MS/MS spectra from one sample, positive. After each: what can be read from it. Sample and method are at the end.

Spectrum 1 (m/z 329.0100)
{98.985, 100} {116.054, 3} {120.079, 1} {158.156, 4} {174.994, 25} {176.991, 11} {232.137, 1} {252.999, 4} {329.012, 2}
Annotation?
Best ion formula, uncertain: C9H19Cl3O4P+. What was isolated is the M+2 isotope of that ion. Retention 3.7 min.

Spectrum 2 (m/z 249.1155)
{124.077, 1} {124.089, 1} {161.098, 1} {193.123, 1} {217.088, 31}[C13H13O3+ (loss of CH4O)] {219.067, 1} {221.122, 1} {231.176, 1} {234.091, 1} {249.115, 100}[precursor]
Best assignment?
Best ion formula, uncertain: C14H17O4+. Retention 3.7 min.

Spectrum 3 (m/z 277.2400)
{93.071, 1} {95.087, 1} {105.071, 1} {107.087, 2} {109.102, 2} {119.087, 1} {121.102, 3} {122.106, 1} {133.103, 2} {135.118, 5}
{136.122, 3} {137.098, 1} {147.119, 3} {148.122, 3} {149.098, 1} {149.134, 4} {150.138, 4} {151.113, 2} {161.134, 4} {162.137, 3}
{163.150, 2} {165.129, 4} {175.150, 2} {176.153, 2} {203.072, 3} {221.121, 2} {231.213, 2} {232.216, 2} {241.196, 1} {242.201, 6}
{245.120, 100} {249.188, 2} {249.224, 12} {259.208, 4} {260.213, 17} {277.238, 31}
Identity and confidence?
Best ion formula, uncertain: C18H30NO+. What was isolated is the M+1 isotope of that ion. Retention 3.7 min.

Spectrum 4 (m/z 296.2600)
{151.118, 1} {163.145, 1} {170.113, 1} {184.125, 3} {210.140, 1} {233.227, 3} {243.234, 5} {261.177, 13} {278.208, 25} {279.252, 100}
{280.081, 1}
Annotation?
Best ion formula, uncertain: C18H34NO2+. This scan alone may not settle the call. Some main peaks are unassigned, so the spectrum may be mixed. Retention 3.1 min.

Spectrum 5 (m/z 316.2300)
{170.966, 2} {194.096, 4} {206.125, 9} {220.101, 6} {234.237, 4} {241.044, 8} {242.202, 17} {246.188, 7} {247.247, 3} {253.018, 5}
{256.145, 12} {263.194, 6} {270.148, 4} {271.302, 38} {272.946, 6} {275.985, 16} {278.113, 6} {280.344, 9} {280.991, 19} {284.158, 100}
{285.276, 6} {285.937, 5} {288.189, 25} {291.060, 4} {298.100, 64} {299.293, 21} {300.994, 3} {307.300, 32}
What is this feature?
Best ion formula, uncertain: C18H31NNaO2+. Another ion of the same compound would help confirm this. Some main peaks are unassigned, so the spectrum may be mixed. Retention 3.6 min.

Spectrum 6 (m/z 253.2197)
{93.924, 11} {95.086, 66}[C7H11+] {97.102, 15}[C7H13+] {98.985, 31} {109.102, 43}[C8H13+] {111.119, 14}[C8H15+] {111.139, 12} {123.118, 35}[C9H15+] {128.954, 15} {137.098, 19}[C9H13O+]
{137.135, 19}[C10H17+] {151.115, 19}[C10H15O+] {151.150, 27}[C11H19+] {189.896, 13} {196.134, 13} {207.212, 34}[C15H27+ (loss of CH2O2)] {217.198, 41}[C16H25+ (loss of 2 H2O)] {229.926, 100} {235.133, 13} {235.170, 20}
{235.208, 51}[C16H27O+ (loss of H2O)] {239.922, 15} {242.277, 12} {253.218, 65}[precursor]
Identity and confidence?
Best ion formula, uncertain: C16H29O2+. Retention 2.9 min.

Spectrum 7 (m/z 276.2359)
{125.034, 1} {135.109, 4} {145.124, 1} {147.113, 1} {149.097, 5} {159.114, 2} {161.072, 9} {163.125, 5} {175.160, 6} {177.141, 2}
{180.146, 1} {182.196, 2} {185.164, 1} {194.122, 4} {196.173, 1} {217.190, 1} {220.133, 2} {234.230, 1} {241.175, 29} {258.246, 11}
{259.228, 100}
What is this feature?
The ion is C18H30NO+. This scan alone may not settle the call. Retention 2.6 min.

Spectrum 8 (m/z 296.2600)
{95.087, 10}[C7H11+] {97.102, 2} {107.087, 3} {109.102, 10}[C8H13+] {113.097, 2} {119.086, 2} {121.102, 10}[C9H13+] {123.118, 7}[C9H15+] {127.113, 3} {135.118, 8}[C10H15+]
{137.134, 4}[C10H17+] {139.113, 4} {141.129, 7}[C9H17O+] {145.102, 2} {147.118, 5}[C11H15+] {149.098, 2} {149.134, 2} {151.149, 3} {153.129, 7}[C10H17O+] {161.134, 2}
{163.150, 3} {165.129, 3} {169.124, 2} {170.119, 2} {173.135, 2} {177.165, 2} {181.124, 2} {181.160, 2} {184.135, 2} {233.229, 10}[C17H29+ (loss of CH5NO2)]
{243.213, 11}[C18H27+ (loss of 2 H2O + NH3)] {251.240, 6}[C17H31O+ (loss of CH3NO)] {261.224, 30}[C18H29O+ (loss of H2O + NH3)] {278.223, 9} {279.235, 100}[C18H31O2+ (loss of NH3)] {296.260, 35}[precursor]
What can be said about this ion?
Best ion formula, uncertain: C18H34NO2+. Retention 3.1 min.

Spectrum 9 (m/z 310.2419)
{95.087, 24}[C7H11+] {105.098, 10} {109.102, 18}[C8H13+] {113.097, 33}[C7H13O+] {123.118, 11}[C9H15+] {128.955, 14} {133.101, 11}[C10H13+] {135.118, 16}[C10H15+] {138.092, 18}[C8H12NO+] {247.205, 20}
{261.223, 18} {265.218, 18}[C17H29O2+ (loss of CH3NO)] {275.205, 30}[C18H27O2+ (loss of H2O + NH3)] {278.250, 100} {292.230, 23}[C18H30NO2+ (loss of H2O)] {293.214, 61}[C18H29O3+ (loss of NH3)]
Best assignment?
The ion is C18H32NO3+. Retention 4.3 min.

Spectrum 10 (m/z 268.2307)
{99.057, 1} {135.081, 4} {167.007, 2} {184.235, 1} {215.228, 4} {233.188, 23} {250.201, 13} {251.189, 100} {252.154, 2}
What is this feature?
The ion is C16H30NO2+. This scan alone may not settle the call. Retention 3.4 min.

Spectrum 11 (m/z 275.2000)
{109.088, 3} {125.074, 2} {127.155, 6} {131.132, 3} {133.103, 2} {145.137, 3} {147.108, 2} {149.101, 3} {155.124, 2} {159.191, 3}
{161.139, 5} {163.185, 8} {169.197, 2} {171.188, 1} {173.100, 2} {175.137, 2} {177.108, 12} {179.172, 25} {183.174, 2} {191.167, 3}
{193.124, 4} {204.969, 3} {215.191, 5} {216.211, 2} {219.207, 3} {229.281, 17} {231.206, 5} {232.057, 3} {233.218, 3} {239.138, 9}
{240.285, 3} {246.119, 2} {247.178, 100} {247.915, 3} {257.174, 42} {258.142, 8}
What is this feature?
Best ion formula, uncertain: C18H27O2+. This scan alone may not settle the call. Some main peaks are unassigned, so the spectrum may be mixed. Retention 3.3 min.

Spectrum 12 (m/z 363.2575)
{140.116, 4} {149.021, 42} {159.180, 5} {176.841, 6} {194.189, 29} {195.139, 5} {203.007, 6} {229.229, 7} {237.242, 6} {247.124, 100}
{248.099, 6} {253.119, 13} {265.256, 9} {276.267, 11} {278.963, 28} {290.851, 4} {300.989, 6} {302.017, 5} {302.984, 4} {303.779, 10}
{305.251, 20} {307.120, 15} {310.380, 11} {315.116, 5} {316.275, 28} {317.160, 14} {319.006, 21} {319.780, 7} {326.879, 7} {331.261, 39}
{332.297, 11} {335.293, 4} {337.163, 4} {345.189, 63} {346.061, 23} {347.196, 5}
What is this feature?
Best ion formula, uncertain: C22H35O4+. This scan alone may not settle the call. Some main peaks are unassigned, so the spectrum may be mixed. Retention 4.0 min.

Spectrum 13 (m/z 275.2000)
{95.086, 1} {109.102, 1}[C8H13+] {119.086, 1} {121.102, 1} {127.113, 2}[C8H15O+] {128.954, 1} {131.087, 2}[C10H11+] {133.066, 1}[C9H9O+] {133.103, 1} {135.083, 1}
{145.102, 1}[C11H13+] {147.082, 1}[C10H11O+] {149.098, 3}[C10H13O+] {159.119, 1} {161.097, 1} {163.113, 2}[C11H15O+] {165.129, 1}[C11H17O+] {175.113, 1} {177.129, 2}[C12H17O+ (loss of C6H10O)] {179.145, 14}[C12H19O+ (loss of C6H8O)]
{191.144, 1} {205.124, 1} {229.161, 1} {229.197, 1}[C17H25+ (loss of CH2O2)] {231.176, 2}[C16H23O+ (loss of C2H4O)] {239.181, 1}[C18H23+ (loss of 2 H2O)] {247.208, 19}[C17H27O+ (loss of CO)] {257.156, 2} {257.192, 4}[C18H25O+ (loss of H2O)] {275.203, 100}[precursor]
Best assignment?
Best ion formula, uncertain: C18H27O2+. Retention 3.2 min.

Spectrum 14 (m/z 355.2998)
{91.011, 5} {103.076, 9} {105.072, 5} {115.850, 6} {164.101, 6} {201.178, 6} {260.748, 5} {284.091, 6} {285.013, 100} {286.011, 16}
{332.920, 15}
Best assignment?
Reads as siloxane background ion. Retention 3.3 min.

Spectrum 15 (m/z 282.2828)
{95.086, 9}[C7H11+] {97.066, 4}[C6H9O+] {97.102, 13}[C7H13+] {100.077, 6}[C5H10NO+] {107.087, 2}[C8H11+] {109.102, 9}[C8H13+] {111.082, 5}[C7H11O+] {111.118, 13}[C8H15+] {114.092, 13}[C6H12NO+] {121.102, 6}[C9H13+]
{123.118, 4}[C9H15+] {125.097, 3}[C8H13O+] {125.134, 3}[C9H17+] {128.108, 9}[C7H14NO+] {135.118, 10}[C10H15+] {137.134, 3}[C10H17+] {139.113, 4}[C9H15O+] {142.124, 5}[C8H16NO+] {149.134, 10}[C11H17+] {151.149, 2}[C11H19+]
{153.129, 2}[C10H17O+] {156.140, 4}[C9H18NO+] {163.150, 7} {165.165, 2}[C12H21+] {167.144, 4}[C11H19O+] {170.155, 5}[C10H20NO+] {177.166, 7} {184.172, 3}[C11H22NO+ (loss of C7H14)] {198.188, 2}[C12H24NO+ (loss of C6H12)] {212.203, 3}[C13H26NO+ (loss of C5H10)]
{226.220, 3}[C14H28NO+ (loss of C4H8)] {240.132, 2} {247.245, 32}[C18H31+ (loss of H2O + NH3)] {265.221, 2} {265.255, 28}[C18H33O+ (loss of NH3)] {282.282, 100}[precursor]
What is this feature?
A weak lead: FA 18:1 amide, C18H35NO, [M+H]+. Retention 3.5 min.

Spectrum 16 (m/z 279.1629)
{93.071, 18}[C7H9+] {95.087, 100}[C7H11+] {103.070, 8} {107.087, 19}[C8H11+] {109.102, 68}[C8H13+] {113.098, 12}[C7H13O+] {119.086, 10}[C9H11+] {121.103, 28}[C9H13+] {123.081, 12}[C8H11O+] {123.118, 59}[C9H15+]
{133.103, 17}[C10H13+] {135.118, 25}[C10H15+] {137.096, 12}[C9H13O+] {137.134, 38}[C10H17+] {145.105, 8}[C11H13+] {147.119, 19}[C11H15+] {149.025, 14}[C8H5O3+] {149.097, 13}[C10H13O+] {149.134, 19}[C11H17+] {151.150, 11}[C11H19+]
{161.134, 17}[C12H17+] {163.149, 15}[C12H19+] {165.127, 10}[C11H17O+] {178.169, 10} {181.124, 18}[C11H17O2+ (loss of C5H6O2)] {191.147, 9}[C13H19O+ (loss of C3H4O3)] {209.157, 14}[C13H21O2+ (loss of C3H2O2)] {223.171, 12}[C14H23O2+ (loss of C2O2)] {234.232, 9} {243.212, 18}
{244.217, 31} {252.927, 12} {261.223, 74} {262.227, 84} {279.162, 48}[precursor]
Best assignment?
Ion C16H23O4+, likely [M+H]+ of C16H22O4; structure open. Retention 3.1 min.
Ranked candidates for C16H22O4 [M+H]+: Dibutyl phthalate, CCCCOC(=O)c1ccccc1C(=O)OCCCC, p=14%; Diisobutyl phthalate, CC(C)COC(=O)c1ccccc1C(=O)OCC(C)C, p=11%; MEHP, CCCCC(CC)COC(=O)c1ccccc1C(=O)O, p=4%; Octyl hydrogen phthalate, CCCCCCCCOC(=O)c1ccccc1C(=O)O, p=3%; none of these, p=68%

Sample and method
Species: Mus musculus
Mass spectrometer: LTQ Orbitrap Velos
Preparation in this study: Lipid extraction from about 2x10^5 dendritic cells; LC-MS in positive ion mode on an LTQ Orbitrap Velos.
Treatment: West Nile virus wild type (WNV-NY)
Material: dendritic cells
Method: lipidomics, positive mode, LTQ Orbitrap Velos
Time: 12 h
Project: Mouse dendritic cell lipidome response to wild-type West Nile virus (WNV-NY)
